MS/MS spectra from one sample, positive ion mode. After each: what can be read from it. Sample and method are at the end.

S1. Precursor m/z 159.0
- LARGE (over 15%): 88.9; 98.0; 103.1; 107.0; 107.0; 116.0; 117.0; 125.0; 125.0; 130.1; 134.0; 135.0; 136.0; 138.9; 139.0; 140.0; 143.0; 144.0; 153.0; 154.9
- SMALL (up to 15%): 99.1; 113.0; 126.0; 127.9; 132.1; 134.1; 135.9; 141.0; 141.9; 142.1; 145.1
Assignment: Reads as inorganic or metal-containing ion. Retention 742 s.

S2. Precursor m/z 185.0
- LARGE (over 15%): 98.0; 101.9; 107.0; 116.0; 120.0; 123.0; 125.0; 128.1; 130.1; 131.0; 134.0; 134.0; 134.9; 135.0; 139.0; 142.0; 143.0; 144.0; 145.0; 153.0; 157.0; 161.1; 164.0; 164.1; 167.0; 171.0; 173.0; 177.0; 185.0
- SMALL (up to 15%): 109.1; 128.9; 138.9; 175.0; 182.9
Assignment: Reads as inorganic or metal-containing ion. Retention 946 s.

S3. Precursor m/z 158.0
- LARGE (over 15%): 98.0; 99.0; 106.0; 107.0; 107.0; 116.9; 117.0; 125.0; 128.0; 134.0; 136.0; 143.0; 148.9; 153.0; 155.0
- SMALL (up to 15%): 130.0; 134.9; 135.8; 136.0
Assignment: Reads as inorganic or metal-containing ion. Retention 986 s.

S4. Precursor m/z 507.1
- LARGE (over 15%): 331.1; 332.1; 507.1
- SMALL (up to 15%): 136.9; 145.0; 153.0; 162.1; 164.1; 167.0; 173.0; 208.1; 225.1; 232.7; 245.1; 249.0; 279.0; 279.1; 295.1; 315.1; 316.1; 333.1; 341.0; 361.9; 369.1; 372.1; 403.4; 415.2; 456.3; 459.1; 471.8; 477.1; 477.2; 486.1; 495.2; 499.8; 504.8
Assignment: Ion C23H23O13+, likely [M+H]+ of C23H22O13; structure open. Class: Flavonoids. Retention 995 s.
Chance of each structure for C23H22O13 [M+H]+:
- 7-GlcA tricin, COc1cc(-c2cc(=O)c3c(O)cc(OC4OC(C(=O)O)C(O)C(O)C4O)cc3o2)cc(OC)c1O (0.13)
- something else (0.87)

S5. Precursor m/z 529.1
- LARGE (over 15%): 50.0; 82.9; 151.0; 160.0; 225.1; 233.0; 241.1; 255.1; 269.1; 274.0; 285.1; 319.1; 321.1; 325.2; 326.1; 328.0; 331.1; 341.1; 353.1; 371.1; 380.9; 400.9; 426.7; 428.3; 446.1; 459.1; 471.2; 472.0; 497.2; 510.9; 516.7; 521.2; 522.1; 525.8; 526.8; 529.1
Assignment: Ion formula C23H22NaO13+; adduct and structure open. This ion alone may not settle the call. Retention 998 s.

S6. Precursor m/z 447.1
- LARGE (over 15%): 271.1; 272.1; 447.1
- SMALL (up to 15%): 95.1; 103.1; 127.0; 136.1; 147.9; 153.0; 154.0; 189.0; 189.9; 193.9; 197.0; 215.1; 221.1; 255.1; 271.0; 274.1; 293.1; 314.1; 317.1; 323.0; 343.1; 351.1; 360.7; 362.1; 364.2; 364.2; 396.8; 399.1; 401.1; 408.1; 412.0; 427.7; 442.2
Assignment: [M+H]+ of C21H18O11; a weak lead is apigenin-7-O-glucuronide, O=C(O)C1OC(Oc2cc(O)c3c(=O)cc(-c4ccc(O)cc4)oc3c2)C(O)C(O)C1O or something close to it. Class: Flavonoids. Retention 998 s.

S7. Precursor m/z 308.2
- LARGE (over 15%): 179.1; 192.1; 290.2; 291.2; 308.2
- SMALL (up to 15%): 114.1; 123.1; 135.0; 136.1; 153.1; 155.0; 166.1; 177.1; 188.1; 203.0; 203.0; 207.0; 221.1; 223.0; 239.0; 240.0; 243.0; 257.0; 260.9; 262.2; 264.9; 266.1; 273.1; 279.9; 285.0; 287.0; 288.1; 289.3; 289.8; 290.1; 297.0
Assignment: Best ion formula, uncertain: C18H30NO3+. Retention 1009 s.

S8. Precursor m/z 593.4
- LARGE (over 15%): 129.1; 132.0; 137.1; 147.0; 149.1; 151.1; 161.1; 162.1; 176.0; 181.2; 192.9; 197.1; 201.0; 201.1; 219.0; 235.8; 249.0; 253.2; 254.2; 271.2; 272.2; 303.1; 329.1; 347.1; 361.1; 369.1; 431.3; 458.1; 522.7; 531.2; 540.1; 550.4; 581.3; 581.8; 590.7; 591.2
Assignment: Best ion formula, uncertain: C33H53O9+. Retention 1013 s.

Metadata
Acquired on: maXis
Study design: Mass spectrometry of mouse samples from a maternal immune stimulation model of autism. Samples cover feces, intestine, cecum, brain and serum, plus plant feed and control runs.
Material: plant feed
Run type: medium control
Dose: 8 mg per 100 uL
Data set: Autism MIA mouse model 20140808
Keywords: proteomics
Accession: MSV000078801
